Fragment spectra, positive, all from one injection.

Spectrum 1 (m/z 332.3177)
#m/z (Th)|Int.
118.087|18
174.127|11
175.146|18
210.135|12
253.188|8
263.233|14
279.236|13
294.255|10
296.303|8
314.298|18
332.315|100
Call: Ion formula probably C19H42NO3+. This scan alone may not settle the call. Retention 5.6 min.

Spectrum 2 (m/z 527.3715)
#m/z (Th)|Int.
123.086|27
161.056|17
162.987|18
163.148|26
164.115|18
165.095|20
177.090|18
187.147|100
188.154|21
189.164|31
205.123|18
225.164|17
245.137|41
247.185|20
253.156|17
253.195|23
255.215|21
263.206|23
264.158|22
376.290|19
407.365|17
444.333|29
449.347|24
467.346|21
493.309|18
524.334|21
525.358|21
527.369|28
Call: By mass alone: 163.148 C12H19+. Retention 6.5 min.

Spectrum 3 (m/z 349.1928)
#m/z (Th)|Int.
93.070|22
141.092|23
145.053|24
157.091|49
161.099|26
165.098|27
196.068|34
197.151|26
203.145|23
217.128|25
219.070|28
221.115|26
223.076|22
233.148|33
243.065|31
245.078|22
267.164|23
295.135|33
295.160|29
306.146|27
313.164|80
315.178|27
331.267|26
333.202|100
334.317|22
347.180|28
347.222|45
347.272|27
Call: Neutral losses: 3 H2O to 295.160. By mass alone: 93.070 C7H9+. Retention 3.7 min.

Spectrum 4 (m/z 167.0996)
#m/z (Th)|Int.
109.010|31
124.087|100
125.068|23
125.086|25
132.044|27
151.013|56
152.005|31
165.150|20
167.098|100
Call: Ion formula probably C8H12N3O+. What was isolated is the M+1 isotope of that ion. Retention 9.7 min.

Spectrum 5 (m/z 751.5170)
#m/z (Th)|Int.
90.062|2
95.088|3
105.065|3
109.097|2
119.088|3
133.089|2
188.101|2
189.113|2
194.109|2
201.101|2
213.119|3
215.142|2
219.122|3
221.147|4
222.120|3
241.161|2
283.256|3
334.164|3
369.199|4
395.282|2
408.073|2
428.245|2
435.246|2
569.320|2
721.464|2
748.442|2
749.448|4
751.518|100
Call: Ion formula probably C37H76NaO13+. Another ion of the same compound would help confirm this. Retention 6.8 min.

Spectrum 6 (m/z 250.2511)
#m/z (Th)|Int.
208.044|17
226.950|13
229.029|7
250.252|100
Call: Ion formula probably C15H33NNa+. Another ion of the same compound would help confirm this. Retention 4.9 min.

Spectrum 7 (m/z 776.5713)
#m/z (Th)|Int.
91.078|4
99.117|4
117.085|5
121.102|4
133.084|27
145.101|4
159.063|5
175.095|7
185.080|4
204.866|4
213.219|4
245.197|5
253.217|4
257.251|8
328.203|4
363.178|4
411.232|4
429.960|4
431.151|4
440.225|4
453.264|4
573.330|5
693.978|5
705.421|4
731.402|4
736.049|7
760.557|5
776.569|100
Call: By mass alone: 145.101 C11H13+, 121.102 C9H13+, 99.117 C7H15+. Retention 6.5 min.

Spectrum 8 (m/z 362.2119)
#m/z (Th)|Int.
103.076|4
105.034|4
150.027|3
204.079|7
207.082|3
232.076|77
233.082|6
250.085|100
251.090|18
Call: C24H28NO2+; most likely C24H27NO2 as [M+H]+. No structure assigned. Likely class: Benzene and substituted derivatives. This scan alone may not settle the call. Retention 7.2 min.
Structure candidates for C24H27NO2 [M+H]+, most likely first: 31% Octocrylene, CCCCC(CC)COC(=O)C(C#N)=C(c1ccccc1)c1ccccc1 | 3% octan-2-yl 2-cyano-3,3-diphenylprop-2-enoate, CCCCCCC(C)OC(=O)C(C#N)=C(c1ccccc1)c1ccccc1 | 66% not listed

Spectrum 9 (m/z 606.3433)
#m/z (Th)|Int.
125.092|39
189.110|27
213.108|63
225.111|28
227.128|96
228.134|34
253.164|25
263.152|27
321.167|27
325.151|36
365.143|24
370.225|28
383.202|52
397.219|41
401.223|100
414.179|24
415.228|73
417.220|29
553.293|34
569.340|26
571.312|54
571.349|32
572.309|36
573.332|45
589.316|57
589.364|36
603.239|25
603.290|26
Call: Neutral losses: NH3 to 589.316. Ion formula probably C29H52NO12+. This scan alone may not settle the call. Retention 5.2 min.

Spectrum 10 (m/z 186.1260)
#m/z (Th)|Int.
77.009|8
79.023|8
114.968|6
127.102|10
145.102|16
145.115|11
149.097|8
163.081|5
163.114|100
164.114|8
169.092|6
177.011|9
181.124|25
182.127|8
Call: No annotation. Retention 3.7 min.

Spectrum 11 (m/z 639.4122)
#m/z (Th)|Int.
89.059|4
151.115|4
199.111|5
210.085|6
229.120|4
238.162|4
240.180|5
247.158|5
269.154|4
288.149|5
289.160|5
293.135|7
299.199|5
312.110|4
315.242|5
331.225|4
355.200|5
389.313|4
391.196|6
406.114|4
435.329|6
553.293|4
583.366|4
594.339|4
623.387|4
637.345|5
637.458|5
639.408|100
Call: Ion formula probably C33H60NaO10+. Another ion of the same compound would help confirm this. Retention 6.4 min.

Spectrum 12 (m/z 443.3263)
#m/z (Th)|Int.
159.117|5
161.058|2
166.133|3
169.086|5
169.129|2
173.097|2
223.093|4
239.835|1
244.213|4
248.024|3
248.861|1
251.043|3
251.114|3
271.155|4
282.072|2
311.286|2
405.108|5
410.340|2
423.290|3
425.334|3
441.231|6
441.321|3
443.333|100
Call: Neutral losses: C5H8O4 to 311.286. By mass alone: 159.117 C12H15+. Retention 6.8 min.

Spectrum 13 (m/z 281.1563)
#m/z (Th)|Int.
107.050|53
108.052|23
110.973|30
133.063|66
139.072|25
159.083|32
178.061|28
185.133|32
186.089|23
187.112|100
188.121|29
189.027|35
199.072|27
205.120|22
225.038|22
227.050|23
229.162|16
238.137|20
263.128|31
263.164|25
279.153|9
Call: By mass alone: 107.050 C7H7O+. Tentative formulas, best first: C16H25O2S+ (40% of fragment height). Retention 3.3 min.

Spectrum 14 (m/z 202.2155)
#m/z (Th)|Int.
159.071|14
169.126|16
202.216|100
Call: Ion formula probably C12H28NO+. This scan alone may not settle the call. Retention 4.4 min.

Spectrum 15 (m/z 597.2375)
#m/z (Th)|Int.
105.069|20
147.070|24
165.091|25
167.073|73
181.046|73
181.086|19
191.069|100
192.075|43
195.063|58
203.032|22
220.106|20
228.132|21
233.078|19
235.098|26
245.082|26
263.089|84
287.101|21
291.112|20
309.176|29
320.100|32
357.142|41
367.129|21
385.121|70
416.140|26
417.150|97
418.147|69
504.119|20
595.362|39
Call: Ion formula probably C32H37O11+. This scan alone may not settle the call. Some main peaks are unassigned, so the spectrum may be mixed. Retention 4.0 min.

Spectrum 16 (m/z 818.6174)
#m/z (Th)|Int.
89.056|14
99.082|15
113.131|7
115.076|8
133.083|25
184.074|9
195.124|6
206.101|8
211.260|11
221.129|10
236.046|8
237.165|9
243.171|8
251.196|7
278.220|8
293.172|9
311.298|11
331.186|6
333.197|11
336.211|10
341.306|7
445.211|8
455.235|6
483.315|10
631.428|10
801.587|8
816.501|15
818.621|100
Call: Neutral losses: NH3 to 801.587. By mass alone: 115.076 C6H11O2+, 113.131 C8H17+. Retention 7.4 min.

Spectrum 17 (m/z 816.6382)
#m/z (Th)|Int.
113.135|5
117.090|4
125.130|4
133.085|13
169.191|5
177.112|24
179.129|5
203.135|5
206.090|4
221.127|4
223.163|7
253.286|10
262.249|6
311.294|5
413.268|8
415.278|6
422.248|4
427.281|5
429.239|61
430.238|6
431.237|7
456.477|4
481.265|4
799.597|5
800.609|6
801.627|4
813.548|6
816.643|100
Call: Fragments: 413.268 C26H37O4+, 177.112 C8H17O4+, 133.085 C6H13O3+. Ion formula probably C42H90NO13+. Retention 8.2 min.

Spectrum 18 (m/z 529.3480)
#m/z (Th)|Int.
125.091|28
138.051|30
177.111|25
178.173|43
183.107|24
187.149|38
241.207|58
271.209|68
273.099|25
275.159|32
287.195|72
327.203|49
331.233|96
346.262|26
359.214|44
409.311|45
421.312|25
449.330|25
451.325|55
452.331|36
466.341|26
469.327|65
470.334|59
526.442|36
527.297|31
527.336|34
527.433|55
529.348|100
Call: Neutral losses: C2H4O2 to 469.327. Ion formula probably C32H49O6+. This scan alone may not settle the call. Some main peaks are unassigned, so the spectrum may be mixed. Retention 6.7 min.

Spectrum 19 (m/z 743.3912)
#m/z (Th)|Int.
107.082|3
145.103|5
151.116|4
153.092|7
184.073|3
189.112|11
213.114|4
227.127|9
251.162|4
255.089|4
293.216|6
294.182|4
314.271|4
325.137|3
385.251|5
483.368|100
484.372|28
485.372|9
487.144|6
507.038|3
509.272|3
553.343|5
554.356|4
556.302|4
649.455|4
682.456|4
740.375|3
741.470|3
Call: Likely the lipid PI 25:1;O2 (C34H63O15P, [M+H]+). This scan alone may not settle the call. Retention 6.2 min.

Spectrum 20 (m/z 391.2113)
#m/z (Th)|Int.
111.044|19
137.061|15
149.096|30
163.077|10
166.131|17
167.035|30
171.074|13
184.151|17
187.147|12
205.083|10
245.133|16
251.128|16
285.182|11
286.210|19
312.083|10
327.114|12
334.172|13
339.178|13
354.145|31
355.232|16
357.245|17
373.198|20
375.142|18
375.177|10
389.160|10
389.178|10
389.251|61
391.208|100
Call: Ion formula probably C22H31O6+. Retention 3.8 min.

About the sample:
Source: Homo sapiens
MS platform: maXis
Preparation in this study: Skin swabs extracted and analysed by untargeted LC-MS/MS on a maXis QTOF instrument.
Clinical group: healthy
Material: skin swab
Project: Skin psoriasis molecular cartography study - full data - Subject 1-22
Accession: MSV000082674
